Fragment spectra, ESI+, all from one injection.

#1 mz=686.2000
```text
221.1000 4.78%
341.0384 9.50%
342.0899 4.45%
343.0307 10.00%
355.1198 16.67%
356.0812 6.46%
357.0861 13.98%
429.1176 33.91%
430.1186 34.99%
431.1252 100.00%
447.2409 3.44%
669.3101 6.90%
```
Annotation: Likely siloxane background ion. A better scan would help confirm this. (p = 0.93). tR 0.4 min.

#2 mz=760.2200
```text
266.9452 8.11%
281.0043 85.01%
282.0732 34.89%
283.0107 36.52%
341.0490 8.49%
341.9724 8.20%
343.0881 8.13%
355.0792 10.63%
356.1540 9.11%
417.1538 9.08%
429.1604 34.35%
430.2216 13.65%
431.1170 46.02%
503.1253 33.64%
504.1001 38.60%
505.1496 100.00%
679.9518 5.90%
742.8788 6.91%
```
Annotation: Likely siloxane background ion. A better scan would help confirm this. (p = 0.93). tR 0.4 min.

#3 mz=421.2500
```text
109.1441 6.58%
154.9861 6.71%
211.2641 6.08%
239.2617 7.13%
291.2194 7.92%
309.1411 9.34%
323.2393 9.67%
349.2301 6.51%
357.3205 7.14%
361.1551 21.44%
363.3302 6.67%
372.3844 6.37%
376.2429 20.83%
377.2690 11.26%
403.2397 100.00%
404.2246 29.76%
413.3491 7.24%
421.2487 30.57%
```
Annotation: Ion formula probably C23H37N2O3S+. (p = 0.57). tR 0.5 min.
Possible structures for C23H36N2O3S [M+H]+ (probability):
  0.31 CCC1(c2cccc(NS(C)(=O)=O)c2)C2CN(CCCC3(O)CCCCC3)CC21
  0.69 other
Fragment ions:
  421.2487: precursor
  404.2246: C23H34NO3S+
  403.2397: C23H35N2O2S+
  349.2301: C20H33N2OS+
  323.2393: C20H35OS+

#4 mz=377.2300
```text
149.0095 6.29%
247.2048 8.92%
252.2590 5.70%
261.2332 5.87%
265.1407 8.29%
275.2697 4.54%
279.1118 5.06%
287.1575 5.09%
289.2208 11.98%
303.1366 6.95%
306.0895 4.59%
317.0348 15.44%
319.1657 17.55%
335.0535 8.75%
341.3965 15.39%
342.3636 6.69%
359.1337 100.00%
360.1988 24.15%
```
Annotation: Ion formula probably C20H34NaO5+. A better scan would help confirm this. Much of the strong signal is not assigned to this ion. tR 0.5 min.

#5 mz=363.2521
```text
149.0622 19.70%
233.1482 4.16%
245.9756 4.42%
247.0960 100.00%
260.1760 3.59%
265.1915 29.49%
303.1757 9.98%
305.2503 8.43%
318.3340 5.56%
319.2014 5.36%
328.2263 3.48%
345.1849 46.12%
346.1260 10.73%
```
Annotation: The ion is C22H35O4+. A better scan would help confirm this. Much of the strong signal is not assigned to this ion. tR 0.6 min.

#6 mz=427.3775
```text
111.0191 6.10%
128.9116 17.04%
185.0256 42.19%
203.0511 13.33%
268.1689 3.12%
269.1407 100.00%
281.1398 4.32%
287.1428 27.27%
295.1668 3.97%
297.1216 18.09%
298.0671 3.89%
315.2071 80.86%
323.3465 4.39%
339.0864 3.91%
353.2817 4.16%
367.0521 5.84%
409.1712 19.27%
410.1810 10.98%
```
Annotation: Ion formula probably C26H51O4+. A better scan would help confirm this. Much of the strong signal is not assigned to this ion. tR 0.7 min.

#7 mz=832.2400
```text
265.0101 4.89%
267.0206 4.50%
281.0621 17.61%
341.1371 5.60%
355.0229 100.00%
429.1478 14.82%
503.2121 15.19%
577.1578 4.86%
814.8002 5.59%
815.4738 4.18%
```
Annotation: Likely siloxane background ion. A better scan would help confirm this. (p = 0.91). tR 0.8 min.

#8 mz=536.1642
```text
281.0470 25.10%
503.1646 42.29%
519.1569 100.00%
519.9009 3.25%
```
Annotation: Likely siloxane background ion. A better scan would help confirm this. (p = 0.93). tR 1.1 min.

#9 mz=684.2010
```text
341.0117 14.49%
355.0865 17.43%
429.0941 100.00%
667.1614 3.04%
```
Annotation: Likely siloxane background ion. A better scan would help confirm this. (p = 0.93). tR 1.2 min.

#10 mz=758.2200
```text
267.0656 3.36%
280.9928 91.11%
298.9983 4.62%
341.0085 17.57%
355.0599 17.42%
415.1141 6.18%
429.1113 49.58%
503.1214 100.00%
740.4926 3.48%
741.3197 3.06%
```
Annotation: Likely siloxane background ion. A better scan would help confirm this. (p = 0.93). tR 1.3 min.

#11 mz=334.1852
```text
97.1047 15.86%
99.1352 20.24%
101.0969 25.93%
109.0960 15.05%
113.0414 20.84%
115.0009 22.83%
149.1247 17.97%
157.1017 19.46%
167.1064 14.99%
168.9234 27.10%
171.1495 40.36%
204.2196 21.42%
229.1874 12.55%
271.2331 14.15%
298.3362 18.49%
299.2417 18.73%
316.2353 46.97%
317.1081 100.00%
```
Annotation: Fragments with one fitting formula: 171.1495 C9H19N2O+, 157.1017 C12H13+. No confident formula. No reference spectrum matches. tR 1.3 min.

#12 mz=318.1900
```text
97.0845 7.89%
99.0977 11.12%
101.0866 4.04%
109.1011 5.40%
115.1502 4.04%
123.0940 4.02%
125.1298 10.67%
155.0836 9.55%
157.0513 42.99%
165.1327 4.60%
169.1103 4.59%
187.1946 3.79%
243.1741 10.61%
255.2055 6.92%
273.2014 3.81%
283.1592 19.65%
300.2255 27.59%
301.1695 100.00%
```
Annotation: The ion is C15H28NO6+. A better scan would help confirm this. Much of the strong signal is not assigned to this ion. tR 1.4 min.

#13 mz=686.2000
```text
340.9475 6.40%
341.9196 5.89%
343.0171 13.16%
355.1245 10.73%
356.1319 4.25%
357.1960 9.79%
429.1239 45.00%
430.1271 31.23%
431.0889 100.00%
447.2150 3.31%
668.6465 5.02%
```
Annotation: Likely siloxane background ion. A better scan would help confirm this. (p = 0.93). tR 1.5 min.

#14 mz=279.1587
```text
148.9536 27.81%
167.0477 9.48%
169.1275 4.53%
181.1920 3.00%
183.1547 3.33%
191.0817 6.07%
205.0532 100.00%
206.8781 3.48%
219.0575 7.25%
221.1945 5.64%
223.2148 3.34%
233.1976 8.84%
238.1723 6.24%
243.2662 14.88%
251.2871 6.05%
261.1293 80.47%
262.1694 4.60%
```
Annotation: The ion is C16H23O4+. A better scan would help confirm this. Much of the strong signal is not assigned to this ion. tR 1.5 min.

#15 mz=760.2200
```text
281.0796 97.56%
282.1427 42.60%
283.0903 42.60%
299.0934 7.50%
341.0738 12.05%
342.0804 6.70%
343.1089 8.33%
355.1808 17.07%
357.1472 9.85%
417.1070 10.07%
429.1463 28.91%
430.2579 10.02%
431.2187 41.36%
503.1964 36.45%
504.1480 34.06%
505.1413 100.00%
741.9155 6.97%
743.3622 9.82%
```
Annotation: Likely siloxane background ion. A better scan would help confirm this. (p = 0.93). tR 1.5 min.

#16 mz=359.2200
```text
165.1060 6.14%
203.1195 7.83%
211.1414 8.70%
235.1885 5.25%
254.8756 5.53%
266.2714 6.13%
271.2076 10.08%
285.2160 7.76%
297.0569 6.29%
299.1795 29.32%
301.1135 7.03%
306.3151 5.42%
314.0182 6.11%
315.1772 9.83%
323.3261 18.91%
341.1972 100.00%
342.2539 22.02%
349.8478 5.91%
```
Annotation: The ion is C22H31O4+. A better scan would help confirm this. Much of the strong signal is not assigned to this ion. tR 1.6 min.

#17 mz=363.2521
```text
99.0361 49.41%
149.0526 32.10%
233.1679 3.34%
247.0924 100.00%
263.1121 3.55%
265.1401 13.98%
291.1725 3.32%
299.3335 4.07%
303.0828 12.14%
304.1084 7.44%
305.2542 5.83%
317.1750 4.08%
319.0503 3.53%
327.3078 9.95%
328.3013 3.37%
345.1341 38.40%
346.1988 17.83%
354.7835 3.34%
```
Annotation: Ion formula probably C22H35O4+. A better scan would help confirm this. Much of the strong signal is not assigned to this ion. tR 1.6 min.

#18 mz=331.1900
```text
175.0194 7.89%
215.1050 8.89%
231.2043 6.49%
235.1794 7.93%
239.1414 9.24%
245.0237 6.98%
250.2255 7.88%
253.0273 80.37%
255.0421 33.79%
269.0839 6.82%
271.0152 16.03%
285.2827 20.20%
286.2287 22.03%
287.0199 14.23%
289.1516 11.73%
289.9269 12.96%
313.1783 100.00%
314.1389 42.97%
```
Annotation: Ion formula probably C20H27O4+. Much of the strong signal is not assigned to this ion. tR 1.7 min.

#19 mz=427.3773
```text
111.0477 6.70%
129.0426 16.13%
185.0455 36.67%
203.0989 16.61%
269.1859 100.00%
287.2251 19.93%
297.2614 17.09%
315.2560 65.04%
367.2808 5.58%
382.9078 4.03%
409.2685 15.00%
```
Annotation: Ion formula probably C26H51O4+. A better scan would help confirm this. Much of the strong signal is not assigned to this ion. tR 1.8 min.

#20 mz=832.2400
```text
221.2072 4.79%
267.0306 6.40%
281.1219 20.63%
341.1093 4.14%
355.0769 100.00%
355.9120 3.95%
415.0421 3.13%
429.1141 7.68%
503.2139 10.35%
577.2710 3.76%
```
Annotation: Likely siloxane background ion. A better scan would help confirm this. (p = 0.89). tR 1.9 min.

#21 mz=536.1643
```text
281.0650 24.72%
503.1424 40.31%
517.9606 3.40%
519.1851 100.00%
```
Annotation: Likely siloxane background ion. A better scan would help confirm this. (p = 0.93). tR 2.2 min.

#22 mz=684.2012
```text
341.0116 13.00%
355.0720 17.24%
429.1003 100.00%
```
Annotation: Likely siloxane background ion. A better scan would help confirm this. (p = 0.93). tR 2.2 min.

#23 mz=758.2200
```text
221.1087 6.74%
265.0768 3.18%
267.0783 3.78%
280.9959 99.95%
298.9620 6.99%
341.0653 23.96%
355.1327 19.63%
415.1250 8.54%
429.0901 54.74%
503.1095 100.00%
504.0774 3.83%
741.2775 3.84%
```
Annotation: Likely siloxane background ion. A better scan would help confirm this. (p = 0.93). tR 2.3 min.

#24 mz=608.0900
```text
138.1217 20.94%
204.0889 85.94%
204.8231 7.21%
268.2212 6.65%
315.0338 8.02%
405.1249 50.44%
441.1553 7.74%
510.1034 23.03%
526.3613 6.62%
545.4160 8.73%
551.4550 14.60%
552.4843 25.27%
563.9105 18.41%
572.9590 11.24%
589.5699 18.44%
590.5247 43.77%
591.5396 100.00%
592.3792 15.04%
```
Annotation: Ion formula probably C17H28N3O17P2+. A better scan would help confirm this. Much of the strong signal is not assigned to this ion. tR 2.5 min.

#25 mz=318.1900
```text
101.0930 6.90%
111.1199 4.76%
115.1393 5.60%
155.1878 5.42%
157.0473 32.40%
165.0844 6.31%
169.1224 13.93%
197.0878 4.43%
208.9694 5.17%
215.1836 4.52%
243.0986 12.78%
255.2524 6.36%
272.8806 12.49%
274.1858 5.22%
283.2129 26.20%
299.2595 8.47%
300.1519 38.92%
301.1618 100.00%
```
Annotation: The ion is C15H28NO6+. A better scan would help confirm this. Much of the strong signal is not assigned to this ion. tR 2.5 min.

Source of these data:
Sample origin: Homo sapiens
Instrument: LTQ Orbitrap Velos
Treatment: mock infection (control)
Material: primary lung fibroblasts
Time: 48 h
Method: lipidomics LC-MS/MS, HSST3 column, positive mode
Title: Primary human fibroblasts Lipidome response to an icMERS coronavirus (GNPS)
